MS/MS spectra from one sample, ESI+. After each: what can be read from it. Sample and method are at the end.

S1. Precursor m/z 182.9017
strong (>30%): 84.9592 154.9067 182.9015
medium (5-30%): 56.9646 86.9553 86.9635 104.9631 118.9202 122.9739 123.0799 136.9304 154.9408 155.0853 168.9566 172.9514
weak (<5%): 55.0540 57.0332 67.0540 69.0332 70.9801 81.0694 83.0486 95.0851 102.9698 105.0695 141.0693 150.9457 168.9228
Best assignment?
Reads as inorganic or metal-containing ion. RT 17.6 min.

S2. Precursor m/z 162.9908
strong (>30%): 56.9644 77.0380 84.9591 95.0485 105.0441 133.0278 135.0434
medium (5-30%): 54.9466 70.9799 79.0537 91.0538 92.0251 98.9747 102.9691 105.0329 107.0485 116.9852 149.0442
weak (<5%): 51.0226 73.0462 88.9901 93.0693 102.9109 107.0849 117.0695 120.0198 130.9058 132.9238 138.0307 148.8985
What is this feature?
Reads as calcium adduct ion (CaC3H7O5+). RT 17.6 min.

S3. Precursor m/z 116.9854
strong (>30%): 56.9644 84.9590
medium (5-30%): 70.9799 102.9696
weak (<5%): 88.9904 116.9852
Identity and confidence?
Reads as inorganic or metal-containing ion. RT 17.6 min.

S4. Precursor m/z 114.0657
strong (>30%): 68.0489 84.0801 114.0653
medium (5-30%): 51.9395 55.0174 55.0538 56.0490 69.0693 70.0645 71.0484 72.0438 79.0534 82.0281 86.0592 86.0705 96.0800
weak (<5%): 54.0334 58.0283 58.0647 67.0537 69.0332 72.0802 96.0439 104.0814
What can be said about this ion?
Likely formula C4H7N3O ([M+H]+, ion C4H8N3O+). RT 17.6 min.

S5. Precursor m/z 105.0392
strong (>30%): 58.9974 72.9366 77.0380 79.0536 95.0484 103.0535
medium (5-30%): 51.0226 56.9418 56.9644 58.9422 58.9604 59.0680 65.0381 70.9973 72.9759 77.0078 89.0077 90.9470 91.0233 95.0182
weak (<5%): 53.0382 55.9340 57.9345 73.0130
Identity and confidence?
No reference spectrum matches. Formula: undetermined. Mass differences fit C2H4 to 77.0078, C2H6O to 58.9974. RT 17.6 min.

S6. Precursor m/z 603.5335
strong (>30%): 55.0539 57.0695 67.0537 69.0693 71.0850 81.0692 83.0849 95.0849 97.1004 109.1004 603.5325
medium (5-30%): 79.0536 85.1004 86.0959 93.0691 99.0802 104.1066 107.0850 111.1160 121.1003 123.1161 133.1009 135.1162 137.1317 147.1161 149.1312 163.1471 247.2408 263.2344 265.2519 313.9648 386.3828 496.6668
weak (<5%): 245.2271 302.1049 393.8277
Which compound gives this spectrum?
Likely formula C39H72O5 ([M+H-H2O]+, ion C39H71O4+). Likely class: Glycerolipids. RT 17.6 min.
Annotated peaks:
55.0539 C4H7+
57.0695 C4H9+
67.0537 C5H7+
69.0693 C5H9+
71.0850 C5H11+
79.0536 C6H7+
81.0692 C6H9+
83.0849 C6H11+
85.1004 C6H13+
93.0691 C7H9+
95.0849 C7H11+
97.1004 C7H13+
99.0802 C6H11O+
107.0850 C8H11+
109.1004 C8H13+
111.1160 C8H15+
121.1003 C9H13+
123.1161 C9H15+
133.1009 C10H13+
135.1162 C10H15+
137.1317 C10H17+
147.1161 C11H15+
149.1312 C11H17+
163.1471 C12H19+
247.2408 C18H31+
263.2344 C18H31O+
603.5325 precursor

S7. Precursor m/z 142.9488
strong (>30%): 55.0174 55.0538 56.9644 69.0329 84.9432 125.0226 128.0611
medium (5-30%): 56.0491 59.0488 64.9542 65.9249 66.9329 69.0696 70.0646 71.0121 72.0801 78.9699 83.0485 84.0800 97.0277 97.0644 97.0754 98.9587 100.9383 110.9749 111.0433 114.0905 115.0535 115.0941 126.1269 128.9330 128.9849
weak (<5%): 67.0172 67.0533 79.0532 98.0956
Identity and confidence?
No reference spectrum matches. Formula: undetermined. Mass differences fit C2H2O to 100.9383, CO2 to 98.9587. RT 17.6 min.

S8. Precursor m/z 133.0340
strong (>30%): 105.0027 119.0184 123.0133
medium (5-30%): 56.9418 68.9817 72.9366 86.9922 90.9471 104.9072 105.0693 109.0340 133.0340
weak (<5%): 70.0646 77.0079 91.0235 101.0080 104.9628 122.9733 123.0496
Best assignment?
Reads as magnesium adduct ion (MgC3H9O4+). RT 17.6 min.

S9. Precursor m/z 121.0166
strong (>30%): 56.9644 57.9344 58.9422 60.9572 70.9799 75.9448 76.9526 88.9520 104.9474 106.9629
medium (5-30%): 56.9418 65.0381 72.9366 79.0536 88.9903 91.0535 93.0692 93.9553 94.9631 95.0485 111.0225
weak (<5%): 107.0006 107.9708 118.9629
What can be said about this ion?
Reads as inorganic or metal-containing ion. RT 17.6 min.

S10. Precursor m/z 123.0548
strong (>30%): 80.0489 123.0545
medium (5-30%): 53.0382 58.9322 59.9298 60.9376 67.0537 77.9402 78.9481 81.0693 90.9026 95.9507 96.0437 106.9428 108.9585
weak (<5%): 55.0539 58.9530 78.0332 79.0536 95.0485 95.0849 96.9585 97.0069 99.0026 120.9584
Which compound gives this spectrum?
[M+H]+ of C6H6N2O; best candidate, uncertain: Nicotinamide, NC(=O)c1cccnc1. The call may need more than this one scan. RT 17.6 min.
Structure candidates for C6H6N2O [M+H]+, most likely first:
Nicotinamide, NC(=O)c1cccnc1 0.63
something else 0.37
Annotated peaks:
53.0382 C4H5+ (loss of C2H2N2O)
55.0539 C4H7+ (loss of C2N2O)
67.0537 C5H7+ (loss of CN2O)
80.0489 C5H6N+ (loss of HNCO)
96.0437 C5H6NO+ (loss of HCN)
123.0545 precursor

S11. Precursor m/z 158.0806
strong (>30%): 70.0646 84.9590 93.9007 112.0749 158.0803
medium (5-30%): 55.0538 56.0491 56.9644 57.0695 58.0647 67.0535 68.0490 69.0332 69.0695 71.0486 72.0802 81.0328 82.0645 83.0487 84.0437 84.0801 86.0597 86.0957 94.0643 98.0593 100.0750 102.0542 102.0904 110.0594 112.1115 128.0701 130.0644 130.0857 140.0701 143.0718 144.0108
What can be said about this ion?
Ion formula C7H12NO3+; adduct and structure open. RT 17.6 min.
Annotated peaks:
55.0538 C4H7+
56.0491 C3H6N+
57.0695 C4H9+
58.0647 C3H8N+
67.0535 C5H7+ (loss of C2H5NO3)
68.0490 C4H6N+ (loss of C3H6O3)
69.0332 C4H5O+ (loss of C3H7NO2)
69.0695 C5H9+ (loss of C2H3NO3)
70.0646 C4H8N+ (loss of C3H4O3)
71.0486 C4H7O+ (loss of C3H5NO2)
72.0802 C4H10N+ (loss of C3H2O3)
81.0328 C5H5O+ (loss of C2H7NO2)
82.0645 C5H8N+ (loss of C2H4O3)
83.0487 C5H7O+ (loss of C2H5NO2)
84.0437 C4H6NO+ (loss of C3H6O2)
84.0801 C5H10N+ (loss of C2H2O3)
86.0597 C4H8NO+ (loss of C3H4O2)
86.0957 C5H12N+ (loss of C2O3)
94.0643 C6H8N+ (loss of CH2O2 + H2O)
98.0593 C5H8NO+ (loss of C2H4O2)
100.0750 C5H10NO+ (loss of C2H2O2)
102.0542 C4H8NO2+ (loss of C3H4O)
102.0904 C5H12NO+ (loss of C2O2)
110.0594 C6H8NO+ (loss of CH4O2)
112.0749 C6H10NO+ (loss of CH2O2)
128.0701 C6H10NO2+ (loss of CH2O)
130.0857 C6H12NO2+ (loss of CO)
140.0701 C7H10NO2+ (loss of H2O)
158.0803 precursor

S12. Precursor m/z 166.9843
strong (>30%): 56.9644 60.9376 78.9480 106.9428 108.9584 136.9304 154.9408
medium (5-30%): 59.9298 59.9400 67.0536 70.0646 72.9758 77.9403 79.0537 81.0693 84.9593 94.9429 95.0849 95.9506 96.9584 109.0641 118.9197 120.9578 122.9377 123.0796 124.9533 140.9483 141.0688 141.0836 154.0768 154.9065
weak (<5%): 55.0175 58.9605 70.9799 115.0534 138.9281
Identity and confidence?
Reads as inorganic or metal-containing ion. RT 17.6 min.

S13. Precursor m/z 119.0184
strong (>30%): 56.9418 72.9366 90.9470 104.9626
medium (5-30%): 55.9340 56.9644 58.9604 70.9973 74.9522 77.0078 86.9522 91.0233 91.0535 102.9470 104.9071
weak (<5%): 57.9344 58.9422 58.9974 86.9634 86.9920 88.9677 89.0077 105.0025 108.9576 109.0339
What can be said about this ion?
Reads as inorganic or metal-containing ion. RT 17.6 min.

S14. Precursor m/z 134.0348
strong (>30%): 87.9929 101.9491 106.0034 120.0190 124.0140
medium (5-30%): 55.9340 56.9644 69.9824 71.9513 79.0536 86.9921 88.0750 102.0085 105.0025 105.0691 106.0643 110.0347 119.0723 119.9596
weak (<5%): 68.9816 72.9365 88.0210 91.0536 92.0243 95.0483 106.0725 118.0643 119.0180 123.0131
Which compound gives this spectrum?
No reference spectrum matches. Formula: undetermined. Mass differences fit C2H4 to 106.0034, C2H6O to 87.9929. Low-mass fragments fit 79.0536 C6H7+. RT 17.6 min.

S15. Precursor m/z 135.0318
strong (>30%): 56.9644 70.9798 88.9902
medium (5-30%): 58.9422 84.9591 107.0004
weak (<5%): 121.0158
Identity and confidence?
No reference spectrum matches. Formula: undetermined. Mass differences fit C2H4 to 107.0004, C2H6O to 88.9902. RT 17.6 min.

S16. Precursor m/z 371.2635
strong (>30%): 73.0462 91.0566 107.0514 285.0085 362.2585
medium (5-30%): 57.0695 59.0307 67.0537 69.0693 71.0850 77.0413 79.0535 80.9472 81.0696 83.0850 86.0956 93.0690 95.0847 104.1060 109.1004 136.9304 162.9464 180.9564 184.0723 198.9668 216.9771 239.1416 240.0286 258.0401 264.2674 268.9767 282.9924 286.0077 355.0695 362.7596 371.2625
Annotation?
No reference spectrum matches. Formula: undetermined. Low-mass fragments fit 109.1004 C8H13+, 104.1060 C5H14NO+, 95.0847 C7H11+, 93.0690 C7H9+, 86.0956 C5H12N+, 83.0850 C6H11+, 81.0696 C6H9+, 79.0535 C6H7+, 71.0850 C5H11+, 69.0693 C5H9+, 67.0537 C5H7+, 57.0695 C4H9+. RT 17.6 min.

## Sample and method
Organism or sample type: Homo sapiens
MS platform: Orbitrap Fusion Lumos
Study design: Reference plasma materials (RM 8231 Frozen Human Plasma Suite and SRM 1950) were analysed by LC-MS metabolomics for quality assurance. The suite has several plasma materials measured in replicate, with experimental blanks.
Material: plasma (NIST SRM 1950)
Extract: cold ethanol protein precipitation
Method: C18 HSS T3, positive mode
Study: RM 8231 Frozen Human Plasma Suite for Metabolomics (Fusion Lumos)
